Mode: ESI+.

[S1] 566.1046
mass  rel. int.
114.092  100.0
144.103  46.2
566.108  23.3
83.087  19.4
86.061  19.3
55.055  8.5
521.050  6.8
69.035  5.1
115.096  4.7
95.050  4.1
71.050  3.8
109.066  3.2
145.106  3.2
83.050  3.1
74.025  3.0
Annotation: Low-mass fragments fit 144.103 C7H14NO2+, 114.092 C6H12NO+, 86.061 C4H8NO+, 83.087 C6H11+. Elutes at 6.1 min.

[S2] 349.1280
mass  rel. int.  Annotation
289.109  100.0  C16H17O5+
349.131  96.3  precursor
331.156  93.3
243.103  85.5  C15H15O3+
303.160  85.4
229.086  79.7
285.150  79.5
243.139  78.9  C16H19O2+
201.092  76.8  C13H13O2+
215.107  76.8  C14H15O2+
289.148  73.6
271.134  71.8  C17H19O3+
229.122  70.5
171.117  70.1  C13H15+
119.086  68.0  C9H11+
107.086  64.3  C8H11+
81.071  64.0  C6H9+
173.097  63.9  C12H13O+
161.097  62.5  C11H13O+
145.102  60.5
157.102  60.1  C12H13+
303.124  59.2  C17H19O5+
187.112  58.7  C13H15O+
197.097  58.1  C14H13O+
317.107  58.1
93.071  57.6  C7H9+
183.117  57.5  C14H15+
271.098  57.5  C16H15O4+
Annotation: Tentative composition C18H21O7+. Confidence 0.75. Elutes at 6.1 min.

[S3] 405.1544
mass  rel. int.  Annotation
405.158  100.0  precursor
387.144  78.6
93.071  70.3  C7H9+
299.129  69.1  C18H19O4+
107.086  62.4  C8H11+
119.086  59.8  C9H11+
152.071  58.5
105.071  57.9  C8H9+
109.066  57.8  C7H9O+
95.050  56.8  C6H7O+
133.102  56.8
135.081  56.5
83.050  55.9  C5H7O+
145.102  53.4
131.086  52.9  C10H11+
173.097  51.4  C12H13O+
211.113  51.1  C15H15O+
359.149  50.3
241.123  50.0  C16H17O2+
345.136  49.8  C19H21O6+
121.065  49.7  C8H9O+
239.109  49.6  C16H15O2+
327.127  49.1
81.071  48.8  C6H9+
201.091  48.3
95.086  48.1  C7H11+
123.081  45.9
313.145  45.7  C19H21O4+
Annotation: Likely formula C21H24O8 ([M+H]+, ion C21H25O8+). Confidence 0.82. Elutes at 6.2 min.

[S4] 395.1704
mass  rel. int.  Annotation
395.175  100.0  precursor
271.134  98.8
377.163  95.3
317.140  91.4  C18H21O5+
331.155  89.6
201.091  87.9  C13H13O2+
299.129  87.3
215.107  84.8  C14H15O2+
257.118  83.7
119.086  81.2  C9H11+
107.086  79.4  C8H11+
109.066  77.7  C7H9O+
229.123  77.7
203.107  76.0  C13H15O2+
243.102  75.0
363.152  74.0
81.071  73.5  C6H9+
83.050  71.4  C5H7O+
243.139  71.2
173.097  71.0  C12H13O+
159.081  70.6  C11H11O+
187.112  70.6  C13H15O+
95.050  69.4  C6H7O+
123.081  69.3
157.102  69.2  C12H13+
229.087  68.9  C14H13O3+
189.092  67.3  C12H13O2+
285.113  67.0  C17H17O4+
Annotation: Likely formula C20H26O8 ([M+H]+, ion C20H27O8+). Confidence 0.89. Elutes at 6.2 min.

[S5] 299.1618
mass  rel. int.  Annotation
57.071  100.0  C4H9+
199.074  74.7  C6H16O5P+
101.097  57.6  C6H13O+
55.055  41.6  C4H7+
83.087  32.8  C6H11+
133.102  22.8
99.045  19.4  C5H7O2+
98.985  18.6  H4O4P+
193.087  16.2
175.112  15.8
143.011  15.3  C2H8O5P+
179.071  14.1
105.071  13.8  C8H9+
221.082  13.1
119.086  12.8  C9H11+
107.086  12.6  C8H11+
123.081  12.4
59.050  12.3  C3H7O+
93.071  12.3  C7H9+
135.081  12.3
179.107  12.1
221.117  12.0
151.076  12.0  C9H11O2+
203.107  12.0
147.117  11.7  C11H15+
109.066  11.7  C7H9O+
175.076  11.5
161.060  11.3
Annotation: [M+H]+ of C12H27O6P; probably Bis(2-butoxyethyl) hydrogen phosphate, CCCCOCCOP(=O)(O)OCCOCCCC or a near isomer. Likely class: Organic phosphoric acids and derivatives. Confidence 0.85. Elutes at 6.2 min.
Ranked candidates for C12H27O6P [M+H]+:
  Bis(2-butoxyethyl) hydrogen phosphate, CCCCOCCOP(=O)(O)OCCOCCCC (0.44)
  none of these (0.56)

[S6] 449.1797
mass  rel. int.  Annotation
109.066  100.0  C7H9O+
133.102  79.4
449.182  77.6  precursor
95.050  76.2  C6H7O+
81.071  76.0  C6H9+
83.050  74.1  C5H7O+
93.071  72.0  C7H9+
119.086  70.6  C9H11+
159.081  69.1  C11H11O+
311.129  68.8
173.097  67.9  C12H13O+
105.071  67.0  C8H9+
69.035  64.8  C4H5O+
121.065  64.1  C8H9O+
147.081  64.1  C10H11O+
107.086  63.4  C8H11+
371.153  63.2
431.172  63.0
111.045  62.8  C6H7O2+
201.092  62.2  C13H13O2+
283.134  61.9  C18H19O3+
113.060  61.6  C6H9O2+
135.081  61.6
123.081  61.0
153.055  58.3  C8H9O3+
137.060  58.2  C8H9O2+
125.061  57.9  C7H9O2+
325.144  57.6
Annotation: Likely formula C23H28O9 ([M+H]+, ion C23H29O9+). Confidence 0.82. Elutes at 6.2 min.

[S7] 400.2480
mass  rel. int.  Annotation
400.249  100.0  precursor
190.160  83.0  C13H20N+
191.163  7.6
109.066  6.9  C7H9O+
133.102  6.7
365.161  6.5
203.107  6.2  C13H15O2+
119.086  6.1  C9H11+
159.081  6.0  C11H11O+
173.096  5.9  C12H13O+
95.050  5.9  C6H7O+
107.086  5.9  C8H11+
189.092  5.8  C12H13O2+
243.102  5.8
105.071  5.8  C8H9+
83.050  5.7  C5H7O+
201.092  5.6  C13H13O2+
123.081  5.6
217.086  5.6
177.091  5.5  C11H13O2+
135.081  5.5
219.101  5.5
305.102  5.4
121.065  5.3  C8H9O+
231.102  5.3
161.097  5.2  C11H13O+
245.117  5.0
69.035  5.0  C4H5O+
Annotation: Tentative composition C24H34NO4+. Confidence 0.51. Elutes at 6.2 min.

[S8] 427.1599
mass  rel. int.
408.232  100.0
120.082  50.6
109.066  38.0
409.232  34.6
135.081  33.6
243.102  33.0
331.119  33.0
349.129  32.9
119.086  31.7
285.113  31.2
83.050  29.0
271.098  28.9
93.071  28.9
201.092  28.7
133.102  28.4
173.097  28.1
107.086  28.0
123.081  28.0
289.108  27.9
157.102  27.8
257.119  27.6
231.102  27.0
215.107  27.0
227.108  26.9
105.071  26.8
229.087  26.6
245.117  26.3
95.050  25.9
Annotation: Low-mass fragments fit 173.097 C12H13O+, 120.082 C8H10N+, 119.086 C9H11+, 109.066 C7H9O+, 107.086 C8H11+, 105.071 C8H9+, 95.050 C6H7O+, 93.071 C7H9+, 83.050 C5H7O+. Commonly read as 120.082 (phenylalanine immonium), though other structures fit. Elutes at 6.3 min.

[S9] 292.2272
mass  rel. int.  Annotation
292.228  100.0  precursor
91.055  65.4  C7H7+
200.165  30.7  C11H22NO2+
58.066  18.4  C3H8N+
173.097  8.3
187.112  8.0
275.129  8.0
119.086  7.5  C9H11+
233.116  7.5
145.102  7.2
247.133  7.1
215.107  7.0
159.117  6.3  C12H15+
159.081  6.2  C11H11O+
229.124  5.7
131.086  5.6  C10H11+
205.123  5.2
133.102  5.1
201.092  5.0
187.076  4.8
201.128  4.8
161.097  4.8  C11H13O+
157.102  4.6  C12H13+
189.091  4.5
107.086  4.5  C8H11+
175.112  4.4  C12H15O+
135.081  4.3
171.117  4.1
Annotation: Likely formula C18H30NO2 ([M]+, ion C18H30NO2+). Confidence 0.86. Elutes at 6.3 min.
Ranked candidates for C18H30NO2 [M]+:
  C[N+](C)(CCCCCCCCC(=O)O)Cc1ccccc1 (in silico) (0.10)
  none of these (0.90)

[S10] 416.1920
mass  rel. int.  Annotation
245.102  100.0
155.071  93.5  C8H11O3+
137.060  50.8  C8H9O2+
195.066  45.7  C10H11O4+
111.045  37.5  C6H7O2+
167.071  36.4  C9H11O3+
109.066  28.8  C7H9O+
213.075  28.6
81.071  27.9  C6H9+
227.092  22.1  C11H15O5+
102.056  20.8
95.050  18.6  C6H7O+
83.050  18.3  C5H7O+
127.076  18.2  C7H11O2+
153.055  18.1  C8H9O3+
93.071  17.5  C7H9+
107.086  17.5  C8H11+
173.097  17.4  C12H13O+
121.065  17.2  C8H9O+
149.060  16.7  C9H9O2+
381.157  16.1  C19H25O8+
119.086  16.1  C9H11+
135.081  15.4
303.124  15.1  C17H19O5+
99.045  15.1  C5H7O2+
97.066  14.3  C6H9O+
139.076  14.2  C8H11O2+
123.081  13.8
Annotation: Tentative composition C19H30NO9+. Confidence 0.80. Elutes at 6.3 min.

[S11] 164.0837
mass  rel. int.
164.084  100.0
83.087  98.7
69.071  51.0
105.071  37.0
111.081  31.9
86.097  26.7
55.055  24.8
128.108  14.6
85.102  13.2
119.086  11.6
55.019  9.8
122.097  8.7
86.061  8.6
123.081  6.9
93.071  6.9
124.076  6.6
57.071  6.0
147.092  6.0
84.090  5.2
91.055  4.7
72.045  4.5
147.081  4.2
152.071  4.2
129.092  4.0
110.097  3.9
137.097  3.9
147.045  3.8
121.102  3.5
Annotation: Losses from the precursor: HCl to 128.108. Low-mass fragments fit 128.108 C7H14NO+, 119.086 C9H11+, 111.081 C7H11O+, 105.071 C8H9+, 93.071 C7H9+, 86.097 C5H12N+, 86.061 C4H8NO+, 85.102 C6H13+, 83.087 C6H11+. Commonly read as 86.097 (leucine or isoleucine immonium), though other structures fit. Elutes at 6.3 min.

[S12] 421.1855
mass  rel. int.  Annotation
109.066  100.0  C7H9O+
95.050  96.8  C6H7O+
83.050  82.5  C5H7O+
269.118  81.0  C17H17O3+
241.123  80.5  C16H17O2+
135.081  78.4
403.183  78.2
227.107  77.0  C15H15O2+
211.114  75.2  C15H15O+
121.066  74.2  C8H9O+
119.086  73.0  C9H11+
297.149  72.7
155.071  71.0  C8H11O3+
81.071  70.7  C6H9+
173.097  69.4  C12H13O+
215.108  68.9  C14H15O2+
107.086  68.5  C8H11+
93.071  68.0  C7H9+
283.134  67.2  C18H19O3+
213.092  67.1  C14H13O2+
157.102  66.7  C12H13+
97.066  65.4  C6H9O+
123.081  65.2
133.102  65.2
147.081  64.9  C10H11O+
255.102  64.9
315.124  63.5  C18H19O5+
255.139  62.4
Annotation: Likely formula C22H28O8 ([M+H]+, ion C22H29O8+). Confidence 0.90. Elutes at 6.3 min.

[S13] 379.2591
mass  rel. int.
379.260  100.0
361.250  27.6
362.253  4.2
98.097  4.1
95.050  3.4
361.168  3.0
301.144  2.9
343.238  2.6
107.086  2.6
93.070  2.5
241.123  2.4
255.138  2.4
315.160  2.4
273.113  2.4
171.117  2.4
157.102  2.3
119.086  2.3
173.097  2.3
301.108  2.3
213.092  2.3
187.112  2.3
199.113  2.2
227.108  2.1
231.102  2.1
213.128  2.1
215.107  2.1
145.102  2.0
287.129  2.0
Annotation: Low-mass fragments fit 119.086 C9H11+, 107.086 C8H11+, 98.097 C6H12N+, 95.050 C6H7O+. Elutes at 6.3 min.

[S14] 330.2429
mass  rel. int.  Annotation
330.244  100.0  precursor
100.077  11.0  C5H10NO+
173.133  5.1  C13H17+
131.086  4.9  C10H11+
105.071  4.7  C8H9+
119.086  4.7  C9H11+
285.149  4.6
107.086  4.6  C8H11+
299.903  4.6
93.071  4.6  C7H9+
271.134  4.4
95.086  4.4  C7H11+
122.061  4.1  C7H8NO+
109.066  4.1  C7H9O+
211.114  4.0
157.102  3.8  C12H13+
81.071  3.7  C6H9+
229.183  3.7
121.066  3.7  C8H9O+
183.118  3.6  C14H15+
145.102  3.5
225.129  3.5
147.081  3.4  C10H11O+
190.123  3.4  C12H16NO+
133.102  3.4
156.103  3.3  C8H14NO2+
175.076  3.2  C11H11O2+
121.102  3.2
Annotation: Tentative composition C21H32NO2+. Confidence 0.58. Elutes at 6.3 min.

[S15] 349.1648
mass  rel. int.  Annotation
318.134  100.0
349.168  79.0  precursor
331.156  63.7  C19H23O5+
303.160  60.9  C18H23O4+
215.107  51.5  C14H15O2+
243.139  51.3  C16H19O2+
285.150  50.8  C18H21O3+
229.123  48.7  C15H17O2+
258.113  46.8
119.086  43.8  C9H11+
157.102  43.7  C12H13+
271.134  43.6  C17H19O3+
201.092  42.8  C13H13O2+
171.117  42.6  C13H15+
243.101  42.3
173.097  41.7  C12H13O+
277.949  41.1
105.071  37.7  C8H9+
225.129  37.5  C16H17O+
229.087  37.3
216.102  36.6
289.146  36.6  C17H21O4+
257.119  36.3  C16H17O3+
187.112  35.9  C13H15O+
159.081  35.4  C11H11O+
107.086  35.1  C8H11+
289.110  34.4  C16H17O5+
145.102  33.8
Annotation: Likely formula C19H24O6 ([M+H]+, ion C19H25O6+). Confidence 0.90. Elutes at 6.4 min.

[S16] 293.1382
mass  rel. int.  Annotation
257.130  100.0
293.142  49.7  precursor
212.108  47.6
247.133  40.9
187.112  38.0  C13H15O+
233.116  37.8
275.129  37.0  C16H19O4+
173.097  36.3  C12H13O+
119.086  34.0  C9H11+
196.044  34.0
91.055  33.3  C7H7+
215.107  31.8
145.102  29.2
159.081  28.6  C11H11O+
159.118  28.1  C12H15+
242.105  25.8
205.123  25.6  C13H17O2+
201.091  24.4
229.121  22.9
187.075  22.8
234.113  22.8
261.087  22.7
201.128  22.4  C14H17O+
161.097  22.2  C11H13O+
219.101  20.7
133.102  20.5
191.107  20.1  C12H15O2+
107.086  19.6  C8H11+
Annotation: Composition C16H21O5+; not identified further. Confidence 0.97. Elutes at 6.4 min.

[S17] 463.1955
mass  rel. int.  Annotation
109.066  100.0  C7H9O+
83.050  95.9  C5H7O+
95.050  92.2  C6H7O+
123.081  82.2
107.086  81.9  C8H11+
121.066  76.7  C8H9O+
135.081  75.8
119.086  75.4  C9H11+
93.071  74.0  C7H9+
173.097  69.7  C12H13O+
97.066  69.4  C6H9O+
151.076  68.5  C9H11O2+
159.081  68.2  C11H11O+
149.097  65.9  C10H13O+
105.071  64.2  C8H9+
81.071  63.6  C6H9+
69.035  62.2  C4H5O+
145.102  61.6
157.102  61.2  C12H13+
161.097  61.2  C11H13O+
99.045  61.1  C5H7O2+
189.091  60.5  C12H13O2+
111.045  60.3  C6H7O2+
95.086  59.6  C7H11+
133.102  59.6
177.092  59.4  C11H13O2+
445.193  58.4
125.060  58.2  C7H9O2+
Annotation: Likely formula C24H30O9 ([M+H]+, ion C24H31O9+). Confidence 0.70. Elutes at 6.5 min.

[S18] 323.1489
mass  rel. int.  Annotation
217.123  100.0
203.107  94.4  C13H15O2+
323.152  91.8  precursor
245.118  89.8
305.140  82.4  C17H21O5+
189.092  69.8  C12H13O2+
83.050  69.6  C5H7O+
259.134  68.6
119.086  68.5  C9H11+
161.097  67.4  C11H13O+
175.112  66.7  C12H15O+
231.102  64.9
157.102  64.7  C12H13+
217.087  64.3  C13H13O3+
145.102  61.2
277.145  60.6  C16H21O4+
147.081  59.4  C10H11O+
107.086  59.3  C8H11+
135.081  59.1
263.127  58.9
173.097  58.6  C12H13O+
231.138  58.5
203.071  58.4  C12H11O3+
199.112  58.4  C14H15O+
133.102  57.8
175.076  57.2  C11H11O2+
171.117  56.1  C13H15+
185.097  54.9  C13H13O+
Annotation: Likely formula C17H22O6 ([M+H]+, ion C17H23O6+). Confidence 0.90. Elutes at 6.5 min.

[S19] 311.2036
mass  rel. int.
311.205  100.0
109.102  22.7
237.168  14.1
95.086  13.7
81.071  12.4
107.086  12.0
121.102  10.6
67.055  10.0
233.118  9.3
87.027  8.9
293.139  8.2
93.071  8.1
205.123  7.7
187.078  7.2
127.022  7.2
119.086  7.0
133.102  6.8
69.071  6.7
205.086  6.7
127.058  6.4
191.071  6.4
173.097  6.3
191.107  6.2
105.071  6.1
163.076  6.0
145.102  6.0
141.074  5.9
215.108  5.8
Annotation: Low-mass fragments fit 119.086 C9H11+, 109.102 C8H13+, 107.086 C8H11+, 105.071 C8H9+, 95.086 C7H11+, 93.071 C7H9+, 81.071 C6H9+. Elutes at 6.5 min.

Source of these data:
Source given for the study: environmental samples
Preparation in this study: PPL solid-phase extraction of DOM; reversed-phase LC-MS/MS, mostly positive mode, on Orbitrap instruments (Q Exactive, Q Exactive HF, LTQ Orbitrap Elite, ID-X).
Extract: PPL solid-phase extraction
Method: laboratory 12
Material: algae extract 5% in marine DOM
Study: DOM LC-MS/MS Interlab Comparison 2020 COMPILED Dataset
